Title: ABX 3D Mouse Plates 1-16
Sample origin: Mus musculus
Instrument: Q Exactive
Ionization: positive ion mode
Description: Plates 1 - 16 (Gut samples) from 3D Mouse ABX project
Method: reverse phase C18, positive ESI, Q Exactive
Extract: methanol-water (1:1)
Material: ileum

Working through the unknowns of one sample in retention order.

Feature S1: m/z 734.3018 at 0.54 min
70.062 (4), 70.065 (25, C4H8N+), 84.081 (24, C5H10N+), 129.102 (100, C6H13N2O+), 210.966 (4, C3H3N2O7S+), 213.087 (4, C9H13N2O4+), 226.118 (31, C10H16N3O3+), 244.129 (7, C10H18N3O4+), 299.880 (4), 362.140 (4), 440.757 (3), 479.561 (4), 599.538 (4), 604.604 (4)
-> Ion C29H48N7O13S+, likely [M+H]+ of C29H47N7O13S; structure open. Class: Polypeptides. (p = 0.90).
Chance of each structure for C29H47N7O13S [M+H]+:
  CSCCC(NC(=O)C(CC(=O)O)NC(=O)C1CCCN1C(=O)C(CCC(=O)O)NC(=O)C(CCCCN)NC(=O)C(N)CC(=O)O)C(=O)O (in silico) (0.10)
  CSCCC(NC(=O)C(CC(=O)O)NC(=O)C1CCCN1C(=O)C(CCC(=O)O)NC(=O)C(CC(=O)O)NC(=O)C(N)CCCCN)C(=O)O (in silico) (0.04)
  something else (0.86)

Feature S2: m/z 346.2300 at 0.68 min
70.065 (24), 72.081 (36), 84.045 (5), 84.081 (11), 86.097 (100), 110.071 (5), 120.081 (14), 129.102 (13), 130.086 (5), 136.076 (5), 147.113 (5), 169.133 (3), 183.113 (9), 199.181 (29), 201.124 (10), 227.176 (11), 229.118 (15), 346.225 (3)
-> Low-mass fragments fit 147.113 C6H15N2O2+, 129.102 C6H13N2O+, 120.081 C8H10N+, 86.097 C5H12N+, 84.081 C5H10N+, 72.081 C4H10N+, 70.065 C4H8N+. Commonly read as 86.097 (leucine or isoleucine immonium), 70.065 (proline immonium), though other structures fit.

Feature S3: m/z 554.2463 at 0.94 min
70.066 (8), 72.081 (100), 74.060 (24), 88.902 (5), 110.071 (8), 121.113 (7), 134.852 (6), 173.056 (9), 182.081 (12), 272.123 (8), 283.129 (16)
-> Low-mass fragments fit 173.056 C6H9N2O4+, 110.071 C5H8N3+, 74.060 C3H8NO+, 72.081 C4H10N+, 70.066 C4H8N+.

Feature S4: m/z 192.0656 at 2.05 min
146.060 (100, C9H8NO+ loss of CH2O2), 147.064 (4), 192.066 (10, precursor)
-> Ion C10H10NO3+, likely [M+H]+ of C10H9NO3; structure open. (p = 0.77).
Chance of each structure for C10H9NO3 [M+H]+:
  5-hydroxyindole-3-acetic acid, O=C(O)Cc1c[nH]c2ccc(O)cc12 (0.32)
  (2-oxo-2,3-dihydro-1H-indol-3-yl)acetic acid, O=C(O)CC1C(O)=Nc2ccccc21 (0.04)
  something else (0.64)

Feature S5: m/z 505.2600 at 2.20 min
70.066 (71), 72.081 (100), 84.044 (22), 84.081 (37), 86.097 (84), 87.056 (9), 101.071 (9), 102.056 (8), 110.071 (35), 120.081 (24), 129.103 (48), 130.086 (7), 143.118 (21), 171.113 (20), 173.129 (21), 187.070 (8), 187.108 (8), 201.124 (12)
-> Low-mass fragments fit 173.129 C8H17N2O2+, 171.113 C8H15N2O2+, 143.118 C7H15N2O+, 129.103 C6H13N2O+, 120.081 C8H10N+, 110.071 C5H8N3+, 102.056 C4H8NO2+, 101.071 C4H9N2O+, 87.056 C3H7N2O+, 86.097 C5H12N+, 84.081 C5H10N+, 84.044 C4H6NO+, 72.081 C4H10N+, 70.066 C4H8N+. Commonly read as 120.081 (phenylalanine immonium), 110.071 (histidine immonium), 86.097 (leucine or isoleucine immonium), though other structures fit.

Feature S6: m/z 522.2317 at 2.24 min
70.065 (100, C4H8N+), 72.081 (39, C4H10N+), 84.045 (24, C4H6NO+), 84.081 (28, C5H10N+), 86.097 (69, C5H12N+), 102.055 (9, C4H8NO2+), 104.053 (26), 110.071 (9, C5H8N3+), 120.081 (27, C8H10N+), 129.103 (29, C6H13N2O+), 136.075 (11, C8H10NO+), 158.093 (22, C6H12N3O2+), 174.070 (13), 175.119 (35, C6H15N4O2+), 189.087 (12, C7H13N2O4+), 289.131 (11, C14H22KN2O2+), 306.159 (35), 522.234 (49, precursor)
-> Ion formula probably C22H37KN5O7+. This ion alone may not settle the call. (p = 0.70)

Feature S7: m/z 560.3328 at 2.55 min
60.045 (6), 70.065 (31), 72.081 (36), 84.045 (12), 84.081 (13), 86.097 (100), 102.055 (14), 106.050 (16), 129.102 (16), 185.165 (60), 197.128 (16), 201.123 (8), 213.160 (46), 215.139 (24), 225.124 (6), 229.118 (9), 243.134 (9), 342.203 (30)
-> Ranked ion formulas (unconfirmed): C30H46N3O7+ 0.48. Low-mass fragments fit 129.102 C6H13N2O+, 106.050 C3H8NO3+, 102.055 C4H8NO2+, 86.097 C5H12N+, 84.081 C5H10N+, 84.045 C4H6NO+, 72.081 C4H10N+, 70.065 C4H8N+, 60.045 C2H6NO+. Commonly read as 86.097 (leucine or isoleucine immonium), 70.065 (proline immonium), though other structures fit.

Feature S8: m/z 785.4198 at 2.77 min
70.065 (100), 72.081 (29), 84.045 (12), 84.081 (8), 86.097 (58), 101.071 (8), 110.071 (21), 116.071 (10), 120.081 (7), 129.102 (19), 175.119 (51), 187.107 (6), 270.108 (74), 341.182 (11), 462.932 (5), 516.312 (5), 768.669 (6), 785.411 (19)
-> Low-mass fragments fit 129.102 C6H13N2O+, 120.081 C8H10N+, 116.071 C5H10NO2+, 110.071 C5H8N3+, 101.071 C4H9N2O+, 86.097 C5H12N+, 84.081 C5H10N+, 84.045 C4H6NO+, 72.081 C4H10N+, 70.065 C4H8N+. Commonly read as 110.071 (histidine immonium), 86.097 (leucine or isoleucine immonium), 70.065 (proline immonium), though other structures fit.

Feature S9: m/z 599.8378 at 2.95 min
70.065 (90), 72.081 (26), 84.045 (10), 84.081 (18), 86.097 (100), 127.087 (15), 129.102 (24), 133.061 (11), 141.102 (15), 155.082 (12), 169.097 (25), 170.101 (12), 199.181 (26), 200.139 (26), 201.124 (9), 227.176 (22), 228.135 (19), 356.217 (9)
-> Low-mass fragments fit 169.097 C8H13N2O2+, 155.082 C7H11N2O2+, 141.102 C7H13N2O+, 129.102 C6H13N2O+, 127.087 C6H11N2O+, 86.097 C5H12N+, 84.081 C5H10N+, 84.045 C4H6NO+, 72.081 C4H10N+, 70.065 C4H8N+. Commonly read as 86.097 (leucine or isoleucine immonium), 84.081 (lysine or pipecolate immonium), 70.065 (proline immonium), though other structures fit.

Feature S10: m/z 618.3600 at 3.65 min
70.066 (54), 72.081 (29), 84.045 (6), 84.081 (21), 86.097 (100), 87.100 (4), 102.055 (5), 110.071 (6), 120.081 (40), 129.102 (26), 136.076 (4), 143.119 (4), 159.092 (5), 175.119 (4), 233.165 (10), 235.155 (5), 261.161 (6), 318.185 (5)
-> Low-mass fragments fit 129.102 C6H13N2O+, 120.081 C8H10N+, 110.071 C5H8N3+, 86.097 C5H12N+, 84.081 C5H10N+, 84.045 C4H6NO+, 72.081 C4H10N+, 70.066 C4H8N+. Commonly read as 120.081 (phenylalanine immonium), 86.097 (leucine or isoleucine immonium), 84.081 (lysine or pipecolate immonium), though other structures fit.

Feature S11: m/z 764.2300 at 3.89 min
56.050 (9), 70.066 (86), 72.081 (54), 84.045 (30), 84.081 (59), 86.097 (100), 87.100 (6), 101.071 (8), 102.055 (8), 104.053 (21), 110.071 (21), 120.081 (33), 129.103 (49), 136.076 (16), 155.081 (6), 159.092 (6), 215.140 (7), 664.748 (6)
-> Low-mass fragments fit 159.092 C10H11N2+, 155.081 C7H11N2O2+, 136.076 C8H10NO+, 129.103 C6H13N2O+, 120.081 C8H10N+, 110.071 C5H8N3+, 102.055 C4H8NO2+, 101.071 C4H9N2O+, 86.097 C5H12N+, 84.081 C5H10N+, 84.045 C4H6NO+, 72.081 C4H10N+, 70.066 C4H8N+, 56.050 C3H6N+. Commonly read as 136.076 (tyrosine immonium), 120.081 (phenylalanine immonium), 110.071 (histidine immonium), though other structures fit.

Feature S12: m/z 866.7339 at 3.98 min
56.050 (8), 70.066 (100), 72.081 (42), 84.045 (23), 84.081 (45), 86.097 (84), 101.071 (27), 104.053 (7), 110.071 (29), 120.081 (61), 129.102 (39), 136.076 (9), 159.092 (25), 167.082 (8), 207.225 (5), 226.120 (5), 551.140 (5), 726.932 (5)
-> Low-mass fragments fit 167.082 C8H11N2O2+, 159.092 C10H11N2+, 136.076 C8H10NO+, 129.102 C6H13N2O+, 120.081 C8H10N+, 110.071 C5H8N3+, 101.071 C4H9N2O+, 86.097 C5H12N+, 84.081 C5H10N+, 84.045 C4H6NO+, 72.081 C4H10N+, 70.066 C4H8N+, 56.050 C3H6N+. Commonly read as 159.092 (tryptophan immonium), 120.081 (phenylalanine immonium), 110.071 (histidine immonium), though other structures fit.

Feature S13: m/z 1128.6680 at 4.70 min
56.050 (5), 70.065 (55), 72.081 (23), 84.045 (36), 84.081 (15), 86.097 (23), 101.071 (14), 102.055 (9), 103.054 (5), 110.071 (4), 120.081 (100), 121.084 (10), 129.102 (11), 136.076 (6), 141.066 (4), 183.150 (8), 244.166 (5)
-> Low-mass fragments fit 136.076 C8H10NO+, 129.102 C6H13N2O+, 120.081 C8H10N+, 103.054 C8H7+, 102.055 C4H8NO2+, 101.071 C4H9N2O+, 86.097 C5H12N+, 84.081 C5H10N+, 84.045 C4H6NO+, 72.081 C4H10N+, 70.065 C4H8N+. Commonly read as 120.081 (phenylalanine immonium), 86.097 (leucine or isoleucine immonium), 84.045 (glutamate or glutamine fragment), though other structures fit.

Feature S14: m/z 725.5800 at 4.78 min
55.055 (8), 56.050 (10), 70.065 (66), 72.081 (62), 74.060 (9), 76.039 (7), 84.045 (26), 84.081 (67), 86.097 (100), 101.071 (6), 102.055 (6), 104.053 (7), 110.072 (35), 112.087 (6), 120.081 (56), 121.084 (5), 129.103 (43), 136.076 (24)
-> Low-mass fragments fit 136.076 C8H10NO+, 129.103 C6H13N2O+, 120.081 C8H10N+, 112.087 C5H10N3+, 110.072 C5H8N3+, 102.055 C4H8NO2+, 101.071 C4H9N2O+, 86.097 C5H12N+, 84.081 C5H10N+, 84.045 C4H6NO+, 76.039 C2H6NO2+, 74.060 C3H8NO+, 72.081 C4H10N+, 70.065 C4H8N+, 56.050 C3H6N+, 55.055 C4H7+. Commonly read as 136.076 (tyrosine immonium), 120.081 (phenylalanine immonium), 110.072 (histidine immonium), though other structures fit.

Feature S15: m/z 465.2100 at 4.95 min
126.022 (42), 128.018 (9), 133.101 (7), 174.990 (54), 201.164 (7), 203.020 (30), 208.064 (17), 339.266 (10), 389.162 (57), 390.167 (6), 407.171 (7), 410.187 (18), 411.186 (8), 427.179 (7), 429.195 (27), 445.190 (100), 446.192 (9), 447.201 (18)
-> Neutral losses: H2O to 447.201. Low-mass fragments fit 133.101 C10H13+.

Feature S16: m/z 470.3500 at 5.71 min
54.076 (5), 60.081 (12, C3H10N+), 72.081 (6, C4H10N+), 80.973 (5), 81.070 (5, C6H9+), 84.022 (5), 85.029 (100, C4H5O2+), 93.070 (5, C7H9+), 114.061 (6), 121.101 (14, C9H13+), 135.117 (8, C10H15+), 174.038 (6), 277.216 (23, C18H29O2+), 278.095 (5), 304.684 (5), 354.793 (6), 379.248 (8), 470.348 (92, precursor)
-> Tentatively the lipid CAR 19:2;O2 (C26H47NO6, [M+H]+). (p = 0.71)

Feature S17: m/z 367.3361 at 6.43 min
50.973 (9), 95.086 (59, C7H11+), 99.860 (11), 105.070 (12, C8H9+), 119.085 (14, C9H11+), 123.118 (11, C9H15+), 175.148 (14, C13H19+), 213.216 (12), 308.817 (12), 309.152 (20), 367.337 (100, precursor)
-> The ion is C27H43+. Class: Steroids and steroid derivatives. This scan alone may not settle the call. (p = 0.96).
Chance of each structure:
  7alpha-Hydroxycholesterol, CC(C)CCCC(C)C1CCC2C3C(O)C=C4CC(O)CCC4(C)C3CCC12C as [M+H-2H2O]+ (0.22)
  CC(C)CCCC(C)C1CCC2(O)C3CC=C4CC(O)CCC4(C)C3CCC12C as [M+H-2H2O]+ (0.13)
  CC(C)CCCC(C)C1CCC2C3=CC=C4CC=CCC4(C)C3CCC21C as [M+H]+ (0.09)
  22R-hydroxycholesterol (LMST01010086), CC(C)CCC(O)C(C)C1CCC2C3CC=C4CC(O)CCC4(C)C3CCC12C as [M+H-2H2O]+ (0.08)
  something else (0.48)
